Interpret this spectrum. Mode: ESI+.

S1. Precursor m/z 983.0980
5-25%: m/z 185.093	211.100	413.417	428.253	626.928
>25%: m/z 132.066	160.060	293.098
Fragments with one fitting formula: 160.060 C6H10NO4+, 132.066 C5H10NO3+. Formula: undetermined. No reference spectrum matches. Eluted at 0.5 min.

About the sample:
Sample origin: Rattus norvegicus
Instrument: Q Exactive
Preparation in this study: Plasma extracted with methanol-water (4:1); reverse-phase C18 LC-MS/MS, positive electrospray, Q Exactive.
Latitude and longitude as deposited: 40.10 N, 102.50 W
Material: blood plasma
Strain: Sprague-Dawley
Treatment: prebiotic diet
Method: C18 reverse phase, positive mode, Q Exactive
Extract: methanol-water (4:1)
Light cycle: normal light-dark
Time: day 60
Project: ONR Primary - Rat - plasma
